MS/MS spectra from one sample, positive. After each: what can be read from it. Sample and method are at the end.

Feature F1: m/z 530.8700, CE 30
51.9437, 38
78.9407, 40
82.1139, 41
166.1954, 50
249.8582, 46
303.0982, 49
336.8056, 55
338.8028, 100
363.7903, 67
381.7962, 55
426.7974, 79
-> Likely inorganic or metal-containing ion. Observed at 3181 s.

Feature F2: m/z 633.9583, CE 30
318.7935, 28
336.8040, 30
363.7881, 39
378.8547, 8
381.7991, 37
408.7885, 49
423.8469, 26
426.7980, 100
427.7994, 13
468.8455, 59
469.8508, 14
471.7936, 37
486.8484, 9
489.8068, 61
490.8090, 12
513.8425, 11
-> Likely inorganic or metal-containing ion. Observed at 3197 s.

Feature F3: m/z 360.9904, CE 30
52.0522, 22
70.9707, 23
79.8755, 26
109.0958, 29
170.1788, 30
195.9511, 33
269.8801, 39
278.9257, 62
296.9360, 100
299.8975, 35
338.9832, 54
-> Likely inorganic or metal-containing ion. Observed at 3377 s.

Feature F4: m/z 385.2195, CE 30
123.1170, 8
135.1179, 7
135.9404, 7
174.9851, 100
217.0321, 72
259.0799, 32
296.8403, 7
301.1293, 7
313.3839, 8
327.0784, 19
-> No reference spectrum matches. Candidate ion formulas, none certain: C18H34NaO7+ (60% of fragment height). Observed at 3428 s.

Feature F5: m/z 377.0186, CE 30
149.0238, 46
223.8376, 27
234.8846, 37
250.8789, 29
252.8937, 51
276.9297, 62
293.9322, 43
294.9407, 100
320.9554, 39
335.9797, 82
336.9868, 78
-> Likely inorganic or metal-containing ion. Observed at 3566 s.

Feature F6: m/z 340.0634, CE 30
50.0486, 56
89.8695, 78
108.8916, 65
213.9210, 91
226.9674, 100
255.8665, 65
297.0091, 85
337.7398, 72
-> Likely inorganic or metal-containing ion. Observed at 3133 s.

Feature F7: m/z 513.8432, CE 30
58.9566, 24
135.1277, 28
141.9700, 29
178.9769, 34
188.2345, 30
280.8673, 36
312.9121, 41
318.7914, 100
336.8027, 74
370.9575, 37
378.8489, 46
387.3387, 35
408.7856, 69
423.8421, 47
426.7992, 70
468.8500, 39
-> Likely inorganic or metal-containing ion. Observed at 3268 s.

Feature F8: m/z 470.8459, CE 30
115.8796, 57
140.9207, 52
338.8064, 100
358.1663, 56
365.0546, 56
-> Likely inorganic or metal-containing ion. Observed at 3412 s.

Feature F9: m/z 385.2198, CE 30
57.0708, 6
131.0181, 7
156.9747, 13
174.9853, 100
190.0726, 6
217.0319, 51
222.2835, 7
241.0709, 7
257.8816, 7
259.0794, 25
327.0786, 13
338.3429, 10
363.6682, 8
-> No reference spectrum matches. Candidate ion formulas, none certain: C18H34NaO7+ (51% of fragment height); C24H33O2S+ (44% of fragment height). Observed at 3558 s.

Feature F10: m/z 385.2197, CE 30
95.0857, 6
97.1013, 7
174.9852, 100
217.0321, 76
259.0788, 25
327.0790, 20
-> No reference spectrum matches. Candidate ion formulas, none certain: C24H33O2S+ (87% of fragment height); C18H34NaO7+ (87% of fragment height). If C24H33O2S+: assigned ions: 259.0788 C15H15O2S+, 217.0321 C12H9O2S+, 97.1013 C7H13+, 95.0857 C7H11+. Observed at 3534 s.

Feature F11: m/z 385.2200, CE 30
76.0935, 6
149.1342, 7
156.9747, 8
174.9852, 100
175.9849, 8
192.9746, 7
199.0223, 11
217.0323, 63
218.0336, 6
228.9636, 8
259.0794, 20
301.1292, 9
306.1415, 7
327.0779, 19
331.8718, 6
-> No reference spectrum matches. Candidate ion formulas, none certain: C18H34NaO7+ (55% of fragment height). Observed at 3469 s.

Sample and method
Source given for the study: Reticulitermes speratus
Acquired on: Q Exactive
Sample: tissue: Soldier midgut content; organism: Reticulitermes speratus; isolate: SMC_MT548
Accession: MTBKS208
